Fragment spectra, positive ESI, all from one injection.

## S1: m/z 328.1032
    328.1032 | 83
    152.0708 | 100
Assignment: [M+H]+ of C14H17NO8; a weak lead is Acetaminophen glucuronide, CC(=O)Nc1ccc(OC2OC(C(=O)O)C(O)C(O)C2O)cc1 or something close to it. Class: Organooxygen compounds. This scan alone may not settle the call. (p = 0.61). Collision energy 10.
Fragment ions: 152.0708 = C8H10NO2+ (C6H8O6 lost); 328.1032 = C14H18NO8+ (precursor)
Chance of each structure for C14H17NO8 [M+H]+: Acetaminophen glucuronide, CC(=O)Nc1ccc(OC2OC(C(=O)O)C(O)C(O)C2O)cc1 41%; CC(=O)Nc1cccc(OC2OC(C(=O)O)C(O)C(O)C2O)c1 (in silico) 3%; not listed 56%

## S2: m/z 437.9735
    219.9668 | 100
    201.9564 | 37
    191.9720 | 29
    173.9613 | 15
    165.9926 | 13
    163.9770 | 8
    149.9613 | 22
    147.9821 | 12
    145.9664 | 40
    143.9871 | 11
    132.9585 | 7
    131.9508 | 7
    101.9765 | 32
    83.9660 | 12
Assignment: Likely inorganic or metal-containing ion. (p = 0.80). Collision energy 40.

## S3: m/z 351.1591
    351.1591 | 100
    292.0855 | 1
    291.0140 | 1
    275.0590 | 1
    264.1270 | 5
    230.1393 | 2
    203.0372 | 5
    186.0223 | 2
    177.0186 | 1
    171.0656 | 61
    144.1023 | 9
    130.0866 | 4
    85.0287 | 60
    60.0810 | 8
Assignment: Best ion formula, uncertain: C14H27N2O6S+. (p = 0.63). Collision energy 25.
Fragment ions: 60.0810 = C3H10N+; 85.0287 = C4H5O2+; 130.0866 = C6H12NO2+; 144.1023 = C7H14NO2+; 171.0656 = C8H11O4+ (C6H16N2O2S lost); 203.0372 = C8H11O4S+ (C6H16N2O2 lost); 264.1270 = C11H22NO4S+ (C3H5NO2 lost); 351.1591 = C14H27N2O6S+ (precursor)
Chance of each structure for C14H26N2O6S [M+H]+: CC(CC(=O)OC(CC(=O)[O-])C[N+](C)(C)C)SCC(N)C(=O)O (in silico) 12%; not listed 88%

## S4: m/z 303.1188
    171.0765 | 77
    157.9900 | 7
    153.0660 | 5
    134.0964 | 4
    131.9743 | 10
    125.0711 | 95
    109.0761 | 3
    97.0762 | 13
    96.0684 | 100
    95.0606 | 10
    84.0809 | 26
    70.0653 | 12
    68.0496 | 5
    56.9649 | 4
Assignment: Precursor loses C5H8O4 to 171.0765. Tentative formulas, best first: C12H19N2O7+ 0.77. The first would be C12H18N2O7 as [M+H]+. Under C12H19N2O7+: peaks explained: 171.0765 C7H11N2O3+, 153.0660 C7H9N2O2+, 125.0711 C6H9N2O+, 97.0762 C5H9N2+, 95.0606 C5H7N2+, 84.0809 C5H10N+, 70.0653 C4H8N+, 68.0496 C4H6N+. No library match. Collision energy 60.

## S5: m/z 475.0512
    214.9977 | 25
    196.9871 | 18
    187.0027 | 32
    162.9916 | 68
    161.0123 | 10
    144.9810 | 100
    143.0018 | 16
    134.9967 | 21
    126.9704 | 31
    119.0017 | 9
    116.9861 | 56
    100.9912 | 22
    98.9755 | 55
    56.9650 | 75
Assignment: No confident formula. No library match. Collision energy 80.

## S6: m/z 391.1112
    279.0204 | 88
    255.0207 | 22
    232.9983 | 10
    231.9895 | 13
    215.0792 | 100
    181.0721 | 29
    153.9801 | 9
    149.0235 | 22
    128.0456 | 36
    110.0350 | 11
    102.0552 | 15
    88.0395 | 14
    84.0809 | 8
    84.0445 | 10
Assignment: Best ion formula, uncertain: C16H20N2NaO8+. Another ion of the same compound would help confirm this. (p = 0.70). Collision energy 40.
Fragment ions: 84.0445 = C4H6NO+; 84.0809 = C5H10N+; 88.0395 = C3H6NO2+; 102.0552 = C4H8NO2+; 149.0235 = C8H5O3+; 215.0792 = C10H12N2NaO2+ (C6H8O6 lost)

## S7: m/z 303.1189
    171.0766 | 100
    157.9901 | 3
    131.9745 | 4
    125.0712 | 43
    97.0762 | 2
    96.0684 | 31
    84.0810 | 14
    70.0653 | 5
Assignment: Precursor loses C5H8O4 to 171.0766. Tentative formulas, best first: C12H19N2O7+ 0.81. The first would be C12H18N2O7 as [M+H]+. Under C12H19N2O7+: fragment formulas: 171.0766 C7H11N2O3+, 125.0712 C6H9N2O+, 84.0810 C5H10N+, 70.0653 C4H8N+. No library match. Collision energy 50.

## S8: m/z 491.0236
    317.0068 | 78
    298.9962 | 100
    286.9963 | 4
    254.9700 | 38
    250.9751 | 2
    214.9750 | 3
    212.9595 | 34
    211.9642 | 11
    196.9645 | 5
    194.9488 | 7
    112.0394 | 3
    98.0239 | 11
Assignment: Likely inorganic or metal-containing ion. (p = 0.80). Collision energy 40.

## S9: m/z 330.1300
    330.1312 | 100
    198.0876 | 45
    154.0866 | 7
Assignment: Precursor loses C5H8O4 to 198.0876. Tentative formulas, best first: C13H20N3O7+ 0.89. The first would be C13H19N3O7 as [M+H]+. Under C13H20N3O7+: fragments: 198.0876 C8H12N3O3+, 154.0866 C8H12NO2+. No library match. Collision energy 10.

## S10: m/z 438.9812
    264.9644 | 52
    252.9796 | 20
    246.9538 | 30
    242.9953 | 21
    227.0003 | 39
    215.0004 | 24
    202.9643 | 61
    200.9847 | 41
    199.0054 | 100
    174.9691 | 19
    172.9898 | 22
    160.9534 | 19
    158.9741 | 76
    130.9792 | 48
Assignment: Likely inorganic or metal-containing ion. (p = 0.80). Collision energy 30.

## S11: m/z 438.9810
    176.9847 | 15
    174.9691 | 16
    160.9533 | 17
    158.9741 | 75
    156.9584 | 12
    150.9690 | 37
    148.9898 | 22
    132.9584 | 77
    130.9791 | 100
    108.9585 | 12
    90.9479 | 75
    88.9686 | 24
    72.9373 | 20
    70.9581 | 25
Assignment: Likely inorganic or metal-containing ion. (p = 0.80). Collision energy 60.

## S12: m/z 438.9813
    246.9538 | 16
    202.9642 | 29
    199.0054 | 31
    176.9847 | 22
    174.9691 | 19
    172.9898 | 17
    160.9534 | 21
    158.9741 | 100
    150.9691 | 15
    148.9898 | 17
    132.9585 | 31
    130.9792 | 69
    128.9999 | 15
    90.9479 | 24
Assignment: Likely inorganic or metal-containing ion. (p = 0.80). Collision energy 40.

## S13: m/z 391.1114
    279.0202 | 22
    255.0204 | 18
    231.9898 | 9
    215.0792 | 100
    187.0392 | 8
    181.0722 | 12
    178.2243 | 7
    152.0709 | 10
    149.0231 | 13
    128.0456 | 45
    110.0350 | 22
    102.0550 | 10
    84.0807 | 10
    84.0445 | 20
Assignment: Best ion formula, uncertain: C16H20N2NaO8+. Another ion of the same compound would help confirm this. (p = 0.70). Collision energy 50.
Fragment ions: 84.0445 = C4H6NO+; 84.0807 = C5H10N+; 102.0550 = C4H8NO2+; 149.0231 = C8H5O3+; 152.0709 = C8H10NO2+; 187.0392 = C11H7O3+; 215.0792 = C10H12N2NaO2+ (C6H8O6 lost)

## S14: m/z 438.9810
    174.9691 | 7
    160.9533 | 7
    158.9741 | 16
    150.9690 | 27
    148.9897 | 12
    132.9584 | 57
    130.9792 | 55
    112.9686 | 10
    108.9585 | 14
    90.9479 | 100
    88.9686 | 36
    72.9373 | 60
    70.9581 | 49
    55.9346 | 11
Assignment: Likely inorganic or metal-containing ion. (p = 0.80). Collision energy 80.

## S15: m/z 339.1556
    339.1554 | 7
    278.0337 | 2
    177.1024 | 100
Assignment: Best ion formula, uncertain: C16H23N2O6+. (p = 0.66). Collision energy 15.
Fragment ions: 177.1024 = C10H13N2O+ (C6H10O5 lost); 339.1554 = C16H23N2O6+ (precursor)

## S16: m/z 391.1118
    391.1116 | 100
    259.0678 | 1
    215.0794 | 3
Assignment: Best ion formula, uncertain: C16H20N2NaO8+. (p = 0.65). Collision energy 10.
Fragment ions: 215.0794 = C10H12N2NaO2+ (C6H8O6 lost); 391.1116 = C16H20N2NaO8+ (precursor)
Chance of each structure for C16H20N2O8 [M+Na]+: 3-hydroxycotinine glucuronide, CN1C(=O)C(OC2OC(C(=O)O)C(O)C(O)C2O)CC1c1cccnc1 21%; not listed 79%

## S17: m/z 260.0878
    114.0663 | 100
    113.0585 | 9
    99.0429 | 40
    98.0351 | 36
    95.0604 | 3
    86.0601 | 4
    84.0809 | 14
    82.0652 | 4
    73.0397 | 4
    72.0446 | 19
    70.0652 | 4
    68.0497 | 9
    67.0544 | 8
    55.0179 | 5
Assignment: Ion formula C9H14N3O6+; adduct and structure open. This scan alone may not settle the call. (p = 0.93). Collision energy 80.
Fragment ions: 55.0179 = C3H3O+; 67.0544 = C5H7+ (C4H7N3O6 lost); 68.0497 = C4H6N+ (C5H8N2O6 lost); 70.0652 = C4H8N+ (C5H6N2O6 lost); 72.0446 = C3H6NO+ (C6H8N2O5 lost); 73.0397 = C2H5N2O+ (C7H9NO5 lost); 84.0809 = C5H10N+ (C4H4N2O6 lost); 86.0601 = C4H8NO+ (C5H6N2O5 lost); 98.0351 = C3H4N3O+ (C6H10O5 lost); 114.0663 = C4H8N3O+ (C5H6O5 lost)

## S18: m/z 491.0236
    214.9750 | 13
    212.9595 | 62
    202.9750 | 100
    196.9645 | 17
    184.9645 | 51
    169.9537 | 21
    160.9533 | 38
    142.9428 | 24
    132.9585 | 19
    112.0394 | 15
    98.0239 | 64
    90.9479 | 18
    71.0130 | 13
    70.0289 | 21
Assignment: Likely inorganic or metal-containing ion. (p = 0.65). Collision energy 80.

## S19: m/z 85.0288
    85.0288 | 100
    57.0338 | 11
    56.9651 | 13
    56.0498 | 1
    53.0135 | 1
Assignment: Ion formula C4H5O2+; adduct and structure open. This scan alone may not settle the call. Collision energy 25.

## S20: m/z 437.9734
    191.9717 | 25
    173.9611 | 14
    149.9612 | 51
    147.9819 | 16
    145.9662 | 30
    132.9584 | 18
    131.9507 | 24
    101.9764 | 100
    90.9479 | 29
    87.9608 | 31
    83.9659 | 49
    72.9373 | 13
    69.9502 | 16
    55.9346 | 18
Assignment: Likely inorganic or metal-containing ion. (p = 0.80). Collision energy 60.

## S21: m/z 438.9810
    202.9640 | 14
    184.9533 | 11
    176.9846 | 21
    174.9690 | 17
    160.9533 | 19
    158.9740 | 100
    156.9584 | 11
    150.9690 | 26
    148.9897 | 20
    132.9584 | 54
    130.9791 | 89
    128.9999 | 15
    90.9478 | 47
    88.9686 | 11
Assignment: Likely inorganic or metal-containing ion. (p = 0.80). Collision energy 50.

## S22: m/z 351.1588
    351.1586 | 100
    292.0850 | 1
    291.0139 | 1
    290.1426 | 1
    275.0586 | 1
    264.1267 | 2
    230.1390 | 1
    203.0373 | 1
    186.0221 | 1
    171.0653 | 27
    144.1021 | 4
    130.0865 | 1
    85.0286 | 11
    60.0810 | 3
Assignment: Best ion formula, uncertain: C14H27N2O6S+. (p = 0.63). Collision energy 20.
Fragment ions: 60.0810 = C3H10N+; 85.0286 = C4H5O2+; 130.0865 = C6H12NO2+; 144.1021 = C7H14NO2+; 171.0653 = C8H11O4+ (C6H16N2O2S lost); 186.0221 = C7H8NO3S+ (C7H19NO3 lost); 203.0373 = C8H11O4S+ (C6H16N2O2 lost); 264.1267 = C11H22NO4S+ (C3H5NO2 lost); 351.1586 = C14H27N2O6S+ (precursor)
Chance of each structure for C14H26N2O6S [M+H]+: CC(CC(=O)OC(CC(=O)[O-])C[N+](C)(C)C)SCC(N)C(=O)O (in silico) 12%; not listed 88%

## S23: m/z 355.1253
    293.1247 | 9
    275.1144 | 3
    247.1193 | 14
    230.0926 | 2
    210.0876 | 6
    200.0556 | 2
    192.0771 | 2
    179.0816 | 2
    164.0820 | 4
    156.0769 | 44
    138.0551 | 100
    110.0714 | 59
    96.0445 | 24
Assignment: Tentative formulas, best first: C14H19N4O7+ 0.67. The first would be C14H18N4O7 as [M+H]+. Under C14H19N4O7+: main product ions: 293.1247 C13H17N4O4+, 247.1193 C12H15N4O2+, 210.0876 C9H12N3O3+, 156.0769 C6H10N3O2+, 138.0551 C7H8NO2+, 110.0714 C5H8N3+, 96.0445 C5H6NO+. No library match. Collision energy 30.

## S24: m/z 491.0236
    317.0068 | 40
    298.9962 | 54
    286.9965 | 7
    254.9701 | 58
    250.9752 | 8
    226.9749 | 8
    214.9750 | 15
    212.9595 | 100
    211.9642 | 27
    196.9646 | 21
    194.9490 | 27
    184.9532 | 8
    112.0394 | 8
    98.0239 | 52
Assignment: Likely inorganic or metal-containing ion. (p = 0.80). Collision energy 50.

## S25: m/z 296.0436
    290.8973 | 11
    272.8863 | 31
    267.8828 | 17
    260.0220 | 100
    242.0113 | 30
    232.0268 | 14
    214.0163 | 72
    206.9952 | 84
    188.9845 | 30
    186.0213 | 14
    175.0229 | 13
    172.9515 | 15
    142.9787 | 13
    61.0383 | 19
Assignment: Likely iron adduct ion: FeC8H18NO7+. (p = 0.58). Collision energy 25.

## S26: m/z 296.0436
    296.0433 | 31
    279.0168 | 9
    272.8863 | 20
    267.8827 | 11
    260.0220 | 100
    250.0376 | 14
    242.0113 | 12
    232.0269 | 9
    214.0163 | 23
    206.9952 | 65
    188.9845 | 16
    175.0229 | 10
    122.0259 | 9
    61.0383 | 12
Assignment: Likely iron adduct ion: FeC8H18NO7+. (p = 0.58). Collision energy 20.

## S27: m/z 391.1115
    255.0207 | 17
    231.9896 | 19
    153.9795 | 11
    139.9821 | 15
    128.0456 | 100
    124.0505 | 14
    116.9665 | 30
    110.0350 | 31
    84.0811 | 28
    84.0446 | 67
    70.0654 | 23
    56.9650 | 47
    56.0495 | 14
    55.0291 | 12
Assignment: Best ion formula, uncertain: C16H20N2NaO8+. Another ion of the same compound would help confirm this. (p = 0.70). Collision energy 80.
Fragment ions: 55.0291 = C2H3N2+; 56.0495 = C3H6N+; 70.0654 = C4H8N+; 84.0446 = C4H6NO+; 84.0811 = C5H10N+; 139.9821 = CH2NO7+

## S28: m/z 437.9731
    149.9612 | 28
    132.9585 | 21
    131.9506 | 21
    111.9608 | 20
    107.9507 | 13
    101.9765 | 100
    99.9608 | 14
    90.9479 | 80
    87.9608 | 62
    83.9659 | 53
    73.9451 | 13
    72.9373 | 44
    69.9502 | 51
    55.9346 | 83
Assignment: Likely inorganic or metal-containing ion. (p = 0.80). Collision energy 80.

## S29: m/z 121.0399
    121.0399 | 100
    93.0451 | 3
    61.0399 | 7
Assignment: Ion C6H5N2O+, likely [M+H]+ of C6H4N2O; structure open. Collision energy 10.

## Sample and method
Source given for the study: Homo sapiens
Study: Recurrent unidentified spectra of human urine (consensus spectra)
